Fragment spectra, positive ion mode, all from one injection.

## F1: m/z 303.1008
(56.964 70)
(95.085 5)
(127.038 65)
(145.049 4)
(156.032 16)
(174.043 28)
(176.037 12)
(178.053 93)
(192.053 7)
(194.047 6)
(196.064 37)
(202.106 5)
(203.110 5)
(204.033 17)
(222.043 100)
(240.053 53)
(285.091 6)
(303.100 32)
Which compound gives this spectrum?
Reads as calcium adduct ion (CaC14H19N2O3+). Estimated probability 0.52. tR 5.0 min.

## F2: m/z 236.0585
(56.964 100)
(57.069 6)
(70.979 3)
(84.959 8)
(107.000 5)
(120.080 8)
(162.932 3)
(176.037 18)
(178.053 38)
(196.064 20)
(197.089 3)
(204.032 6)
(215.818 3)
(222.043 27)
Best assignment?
Reads as calcium adduct ion (CaC10H14NO3+). Estimated probability 0.51. tR 5.0 min.

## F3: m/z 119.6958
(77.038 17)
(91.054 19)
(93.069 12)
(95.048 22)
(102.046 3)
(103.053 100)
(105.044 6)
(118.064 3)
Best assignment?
No confident match or formula. tR 5.1 min.

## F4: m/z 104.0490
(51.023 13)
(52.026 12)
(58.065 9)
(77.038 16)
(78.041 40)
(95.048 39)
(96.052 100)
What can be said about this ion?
Neutral losses: HCN to 77.038. Low-mass fragments fit 77.038 C6H5+, 51.023 C4H3+. tR 5.1 min.

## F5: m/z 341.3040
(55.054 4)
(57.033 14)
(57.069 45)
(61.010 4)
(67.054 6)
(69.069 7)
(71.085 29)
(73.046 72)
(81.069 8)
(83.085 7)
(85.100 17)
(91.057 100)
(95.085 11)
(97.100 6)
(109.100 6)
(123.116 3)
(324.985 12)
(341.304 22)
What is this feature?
Composition C21H41O3+; not identified further. Much of the strong signal is not assigned to this ion. tR 5.1 min.

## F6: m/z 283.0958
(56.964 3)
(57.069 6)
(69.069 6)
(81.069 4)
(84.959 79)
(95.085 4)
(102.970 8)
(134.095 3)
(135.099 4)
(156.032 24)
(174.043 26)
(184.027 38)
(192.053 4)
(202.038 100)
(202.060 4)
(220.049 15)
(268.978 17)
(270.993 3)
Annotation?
Reads as calcium adduct ion (CaC11H19N2O4+). Estimated probability 0.78. tR 5.1 min.

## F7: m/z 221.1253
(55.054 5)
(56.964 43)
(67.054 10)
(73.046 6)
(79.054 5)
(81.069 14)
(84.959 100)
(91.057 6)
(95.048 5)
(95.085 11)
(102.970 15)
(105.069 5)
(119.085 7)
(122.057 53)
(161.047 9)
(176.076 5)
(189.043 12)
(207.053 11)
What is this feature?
Ion formula probably C10H18N2NaO2+. Much of the strong signal is not assigned to this ion. tR 5.1 min.

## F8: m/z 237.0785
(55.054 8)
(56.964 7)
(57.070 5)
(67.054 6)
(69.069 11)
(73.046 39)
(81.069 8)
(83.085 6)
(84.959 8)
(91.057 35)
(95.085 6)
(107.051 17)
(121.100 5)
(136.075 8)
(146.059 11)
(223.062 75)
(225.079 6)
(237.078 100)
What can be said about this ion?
Likely siloxane background ion. Estimated probability 0.95. tR 5.1 min.

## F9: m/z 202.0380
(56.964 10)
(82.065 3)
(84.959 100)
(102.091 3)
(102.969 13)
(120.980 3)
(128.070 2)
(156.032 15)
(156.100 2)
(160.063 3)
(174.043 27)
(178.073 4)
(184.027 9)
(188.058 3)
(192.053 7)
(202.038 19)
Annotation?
Reads as calcium adduct ion (CaC6H12NO4+). Estimated probability 0.93. tR 5.1 min.

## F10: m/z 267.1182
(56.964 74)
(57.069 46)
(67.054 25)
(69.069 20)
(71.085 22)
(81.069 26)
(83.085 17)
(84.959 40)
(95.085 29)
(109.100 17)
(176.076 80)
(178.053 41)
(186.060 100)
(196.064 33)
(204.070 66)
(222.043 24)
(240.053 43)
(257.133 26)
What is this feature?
Low-mass fragments fit 109.100 C8H13+, 95.085 C7H11+, 83.085 C6H11+, 81.069 C6H9+, 71.085 C5H11+, 69.069 C5H9+, 67.054 C5H7+, 57.069 C4H9+. tR 5.1 min.

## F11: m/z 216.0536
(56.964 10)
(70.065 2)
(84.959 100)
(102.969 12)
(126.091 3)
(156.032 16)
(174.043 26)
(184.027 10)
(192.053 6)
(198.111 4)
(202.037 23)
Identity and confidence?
Reads as calcium adduct ion (CaC7H14NO4+). Estimated probability 0.63. tR 5.1 min.

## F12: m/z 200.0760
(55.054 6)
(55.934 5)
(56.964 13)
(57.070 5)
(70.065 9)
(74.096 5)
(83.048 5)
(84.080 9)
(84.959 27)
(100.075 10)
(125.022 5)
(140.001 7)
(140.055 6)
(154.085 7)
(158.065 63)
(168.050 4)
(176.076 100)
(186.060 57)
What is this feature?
Neutral losses: C2H2O to 158.065. tR 5.1 min.

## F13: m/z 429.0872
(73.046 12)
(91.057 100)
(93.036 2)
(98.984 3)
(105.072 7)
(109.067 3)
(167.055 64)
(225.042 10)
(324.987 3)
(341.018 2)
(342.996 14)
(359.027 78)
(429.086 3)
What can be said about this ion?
Likely siloxane background ion. Estimated probability 0.95. tR 5.1 min.

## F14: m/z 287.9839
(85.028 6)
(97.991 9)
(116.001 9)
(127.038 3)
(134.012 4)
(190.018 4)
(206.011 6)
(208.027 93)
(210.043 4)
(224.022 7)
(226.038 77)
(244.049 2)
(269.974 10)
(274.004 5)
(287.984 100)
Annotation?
Neutral losses: SO3 to 208.027. Low-mass fragments fit 85.028 C4H5O2+. tR 5.1 min.

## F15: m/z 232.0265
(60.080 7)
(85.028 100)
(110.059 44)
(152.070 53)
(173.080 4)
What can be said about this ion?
[M+H]+ of C8H9NO5S, probably Paracetamol sulfate, CC(=O)Nc1ccc(OS(=O)(=O)O)cc1. Class: Organic sulfuric acids and derivatives. Estimated probability 0.80. tR 5.1 min.
Possible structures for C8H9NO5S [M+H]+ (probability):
- Paracetamol sulfate, CC(=O)Nc1ccc(OS(=O)(=O)O)cc1, p=80%
- something else, p=20%
Assigned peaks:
- m/z 152.070 C8H10NO2+ from *Oc1ccc(NC(C)=O)cc1
- m/z 110.059 C6H8NO+ (loss of C2H2O4S)
- m/z 85.028 C4H5O2+ (loss of C4H5NO3S)

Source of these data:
Sample origin: Homo sapiens
Mass spectrometer: Orbitrap Fusion Lumos
Sample: extract: cold ethanol protein precipitation; material: plasma (NIST RM 8231 suite); method: C18 HSS T3, positive mode; group: suite 2 material B
Title: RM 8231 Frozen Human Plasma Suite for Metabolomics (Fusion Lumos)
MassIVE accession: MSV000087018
